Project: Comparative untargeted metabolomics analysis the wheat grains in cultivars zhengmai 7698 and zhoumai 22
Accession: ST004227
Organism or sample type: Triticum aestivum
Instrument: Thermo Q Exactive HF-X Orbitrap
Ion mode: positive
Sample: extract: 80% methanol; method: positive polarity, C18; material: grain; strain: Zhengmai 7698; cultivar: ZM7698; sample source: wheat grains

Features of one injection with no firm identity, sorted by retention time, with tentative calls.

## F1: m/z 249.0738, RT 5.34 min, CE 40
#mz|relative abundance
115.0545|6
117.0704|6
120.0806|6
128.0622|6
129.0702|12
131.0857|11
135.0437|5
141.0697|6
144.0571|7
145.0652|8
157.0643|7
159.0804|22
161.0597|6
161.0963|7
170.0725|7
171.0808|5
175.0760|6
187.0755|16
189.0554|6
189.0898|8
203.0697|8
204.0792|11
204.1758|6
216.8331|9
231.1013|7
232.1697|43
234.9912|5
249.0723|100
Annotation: Small ions: 141.0697 C11H9+, 117.0704 C9H9+. No confident formula. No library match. The spectrum may be mixed.

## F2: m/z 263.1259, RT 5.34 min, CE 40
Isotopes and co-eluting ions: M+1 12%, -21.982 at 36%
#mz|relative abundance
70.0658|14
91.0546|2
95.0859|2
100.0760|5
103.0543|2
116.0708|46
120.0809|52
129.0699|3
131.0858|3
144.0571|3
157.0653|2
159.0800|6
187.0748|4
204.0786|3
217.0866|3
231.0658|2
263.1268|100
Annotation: Small ions: 129.0699 C10H9+, 120.0809 C8H10N+, 116.0708 C5H10NO2+, 100.0760 C5H10NO+, 70.0658 C4H8N+. Possible markers: 120.0809 (phenylalanine immonium), 70.0658 (proline immonium). No confident formula. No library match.

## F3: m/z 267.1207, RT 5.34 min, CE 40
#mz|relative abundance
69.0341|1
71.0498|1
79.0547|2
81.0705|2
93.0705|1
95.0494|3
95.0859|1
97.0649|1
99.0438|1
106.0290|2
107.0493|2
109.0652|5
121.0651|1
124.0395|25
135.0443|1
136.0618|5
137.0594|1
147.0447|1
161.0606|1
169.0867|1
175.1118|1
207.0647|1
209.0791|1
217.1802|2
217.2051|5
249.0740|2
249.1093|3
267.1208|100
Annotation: Best ion formula, uncertain: C12H20NaO5+. This spectrum alone may not be enough to confirm it. The spectrum may be mixed.

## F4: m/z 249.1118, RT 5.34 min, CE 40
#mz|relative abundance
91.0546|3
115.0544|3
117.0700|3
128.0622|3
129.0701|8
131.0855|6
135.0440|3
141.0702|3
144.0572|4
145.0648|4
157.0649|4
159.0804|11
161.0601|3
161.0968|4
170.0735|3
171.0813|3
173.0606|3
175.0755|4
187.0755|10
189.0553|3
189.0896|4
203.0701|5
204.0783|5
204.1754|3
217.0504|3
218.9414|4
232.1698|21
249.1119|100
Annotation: The ion is C14H17O4+. This scan alone may not settle the call. The spectrum may be mixed.
Assigned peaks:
  91.0546 = C7H7+
  115.0544 = C9H7+
  117.0700 = C9H9+
  128.0622 = C10H8+•
  129.0701 = C10H9+
  131.0855 = C10H11+
  135.0440 = C8H7O2+
  141.0702 = C11H9+
  144.0572 = C10H8O+•
  145.0648 = C10H9O+
  157.0649 = C11H9O+ (C3H8O3 lost)
  159.0804 = C11H11O+ (C3H6O3 lost)
  161.0601 = C10H9O2+ (C4H8O2 lost)
  161.0968 = C11H13O+ (C3H4O3 lost)
  170.0735 = C12H10O+•
  171.0813 = C12H11O+ (C2H6O3 lost)
  173.0606 = C11H9O2+ (C3H8O2 lost)
  175.0755 = C11H11O2+ (C3H6O2 lost)
  187.0755 = C12H11O2+ (C2H6O2 lost)
  189.0553 = C11H9O3+ (C3H8O lost)
  203.0701 = C12H11O3+ (C2H6O lost)
  204.0783 = C12H12O3+•
  249.1119 = C14H17O4+ (precursor)

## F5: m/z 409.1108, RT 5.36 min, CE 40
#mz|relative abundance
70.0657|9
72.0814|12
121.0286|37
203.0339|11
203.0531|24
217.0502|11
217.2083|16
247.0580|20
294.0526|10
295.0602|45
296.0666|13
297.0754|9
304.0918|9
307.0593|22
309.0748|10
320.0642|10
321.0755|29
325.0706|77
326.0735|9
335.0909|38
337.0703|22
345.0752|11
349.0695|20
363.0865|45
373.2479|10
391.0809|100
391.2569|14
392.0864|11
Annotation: Reads as metal adduct ion. The spectrum may be mixed.

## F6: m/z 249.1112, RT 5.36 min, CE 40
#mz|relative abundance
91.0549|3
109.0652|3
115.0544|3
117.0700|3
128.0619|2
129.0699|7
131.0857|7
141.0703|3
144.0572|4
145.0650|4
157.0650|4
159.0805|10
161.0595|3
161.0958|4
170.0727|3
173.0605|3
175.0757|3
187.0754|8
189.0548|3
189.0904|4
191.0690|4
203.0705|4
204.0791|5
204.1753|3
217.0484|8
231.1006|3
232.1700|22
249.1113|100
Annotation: Small ions: 141.0703 C11H9+, 131.0857 C10H11+, 129.0699 C10H9+, 117.0700 C9H9+, 115.0544 C9H7+, 109.0652 C7H9O+, 91.0549 C7H7+. No confident formula. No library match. The spectrum may be mixed.

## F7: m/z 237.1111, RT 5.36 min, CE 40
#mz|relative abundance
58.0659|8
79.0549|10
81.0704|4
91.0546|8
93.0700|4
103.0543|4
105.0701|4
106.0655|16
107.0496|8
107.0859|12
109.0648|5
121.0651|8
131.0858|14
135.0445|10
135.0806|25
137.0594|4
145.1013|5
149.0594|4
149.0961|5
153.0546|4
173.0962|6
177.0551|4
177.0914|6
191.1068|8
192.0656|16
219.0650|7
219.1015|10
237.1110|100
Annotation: Losses from the precursor: H2O to 219.1015, CH2O2 to 191.1068. Small ions: 145.1013 C11H13+, 135.0806 C9H11O+, 131.0858 C10H11+, 121.0651 C8H9O+, 107.0859 C8H11+, 107.0496 C7H7O+, 106.0655 C7H8N+, 105.0701 C8H9+, 103.0543 C8H7+, 93.0700 C7H9+, 91.0546 C7H7+, 81.0704 C6H9+, 79.0549 C6H7+, 58.0659 C3H8N+. Possible markers: 91.0546 (benzyl or tropylium). No confident formula. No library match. The spectrum may be mixed.

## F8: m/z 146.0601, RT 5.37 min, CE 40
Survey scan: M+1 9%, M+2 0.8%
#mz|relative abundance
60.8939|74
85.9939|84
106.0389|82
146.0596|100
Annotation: Best ion formula, uncertain: C9H8NO+. May be an in-source fragment. Much of the strong signal is not assigned to this ion.

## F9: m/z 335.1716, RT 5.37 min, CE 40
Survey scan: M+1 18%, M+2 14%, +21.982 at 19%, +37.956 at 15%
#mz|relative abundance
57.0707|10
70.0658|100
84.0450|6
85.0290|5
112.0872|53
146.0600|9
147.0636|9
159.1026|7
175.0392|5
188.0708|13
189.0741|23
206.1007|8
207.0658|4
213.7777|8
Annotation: Ranked ion formulas (unconfirmed): C16H23N4O4+, score 0.62. Top candidate: [M+H]+ of C16H22N4O4. Under C16H23N4O4+: main product ions: 207.0658 C11H11O4+, 188.0708 C11H10NO2+, 175.0392 C10H7O3+, 159.1026 C8H15O3+, 146.0600 C9H8NO+, 112.0872 C5H10N3+, 85.0290 C4H5O2+, 84.0450 C4H6NO+, 70.0658 C4H8N+, 57.0707 C4H9+. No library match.

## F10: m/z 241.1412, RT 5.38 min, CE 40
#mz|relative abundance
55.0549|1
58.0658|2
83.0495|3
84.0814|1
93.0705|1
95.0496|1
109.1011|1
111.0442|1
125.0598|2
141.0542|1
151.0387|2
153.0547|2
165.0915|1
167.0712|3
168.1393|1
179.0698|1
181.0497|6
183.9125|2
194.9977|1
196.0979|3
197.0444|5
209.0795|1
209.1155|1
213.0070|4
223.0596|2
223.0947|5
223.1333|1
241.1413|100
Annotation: Small ions: 168.1393 C10H18NO+, 167.0712 C9H11O3+, 84.0814 C5H10N+, 58.0658 C3H8N+, 55.0549 C4H7+. Possible markers: 84.0814 (lysine or pipecolate immonium). No confident formula. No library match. The spectrum may be mixed.

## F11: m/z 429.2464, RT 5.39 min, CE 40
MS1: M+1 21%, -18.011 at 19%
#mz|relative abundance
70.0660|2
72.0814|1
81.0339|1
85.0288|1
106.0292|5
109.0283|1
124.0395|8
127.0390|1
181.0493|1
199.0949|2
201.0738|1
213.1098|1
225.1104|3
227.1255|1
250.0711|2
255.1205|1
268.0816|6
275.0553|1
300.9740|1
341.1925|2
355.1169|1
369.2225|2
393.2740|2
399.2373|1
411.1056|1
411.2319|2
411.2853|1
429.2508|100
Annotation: Losses from the precursor: CH2O to 399.2373. Small ions: 124.0395 C6H6NO2+, 85.0288 C4H5O2+, 81.0339 C5H5O+, 72.0814 C4H10N+, 70.0660 C4H8N+. Possible markers: 70.0660 (proline immonium). No confident formula. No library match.

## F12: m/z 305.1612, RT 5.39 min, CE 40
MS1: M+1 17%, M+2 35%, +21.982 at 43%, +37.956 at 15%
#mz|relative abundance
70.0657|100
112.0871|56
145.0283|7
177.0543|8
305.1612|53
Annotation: Best ion formula, uncertain: C15H21N4O3+.
Assigned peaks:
  70.0657 = C4H8N+
  112.0871 = C5H10N3+
  145.0283 = C9H5O2+
  177.0543 = C10H9O3+
  305.1612 = C15H21N4O3+ (precursor)
Possible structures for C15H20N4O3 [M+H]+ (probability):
  COc1cc(C=CC(=O)NC2CCCN2C(=N)N)ccc1O (in silico) (0.13)
  none of these (0.87)

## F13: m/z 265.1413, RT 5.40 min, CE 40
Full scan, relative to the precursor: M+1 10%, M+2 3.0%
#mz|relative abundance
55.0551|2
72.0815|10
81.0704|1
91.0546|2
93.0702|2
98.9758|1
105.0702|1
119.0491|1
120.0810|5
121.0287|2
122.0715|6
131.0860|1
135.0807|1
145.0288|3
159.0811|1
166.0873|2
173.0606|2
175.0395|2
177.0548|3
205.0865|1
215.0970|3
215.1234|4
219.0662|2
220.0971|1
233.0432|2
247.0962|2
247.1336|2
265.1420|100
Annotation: Small ions: 122.0715 C6H8N3+, 120.0810 C8H10N+, 93.0702 C7H9+, 81.0704 C6H9+, 72.0815 C4H10N+, 55.0551 C4H7+. Possible markers: 120.0810 (phenylalanine immonium). No confident formula. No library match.

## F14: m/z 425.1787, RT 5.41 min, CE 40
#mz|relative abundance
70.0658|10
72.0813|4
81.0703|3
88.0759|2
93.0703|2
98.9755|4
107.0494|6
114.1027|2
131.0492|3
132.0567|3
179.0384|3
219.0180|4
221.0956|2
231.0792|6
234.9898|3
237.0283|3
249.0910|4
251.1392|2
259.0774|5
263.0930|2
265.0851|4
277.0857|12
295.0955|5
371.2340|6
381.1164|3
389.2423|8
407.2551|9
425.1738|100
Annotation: Small ions: 114.1027 C5H12N3+, 107.0494 C7H7O+, 93.0703 C7H9+, 88.0759 C4H10NO+, 81.0703 C6H9+, 72.0813 C4H10N+, 70.0658 C4H8N+. Possible markers: 70.0658 (proline immonium). No confident formula. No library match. The spectrum may be mixed.

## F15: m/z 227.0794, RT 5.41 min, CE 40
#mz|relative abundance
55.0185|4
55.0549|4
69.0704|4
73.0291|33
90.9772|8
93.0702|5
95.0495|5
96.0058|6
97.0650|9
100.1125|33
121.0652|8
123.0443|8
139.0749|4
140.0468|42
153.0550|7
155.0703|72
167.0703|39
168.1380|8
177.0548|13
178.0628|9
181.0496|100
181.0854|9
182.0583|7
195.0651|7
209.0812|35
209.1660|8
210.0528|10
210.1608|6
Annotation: Small ions: 153.0550 C8H9O3+, 123.0443 C7H7O2+, 121.0652 C8H9O+, 97.0650 C6H9O+, 95.0495 C6H7O+, 93.0702 C7H9+, 73.0291 C3H5O2+. No confident formula. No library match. The spectrum may be mixed.
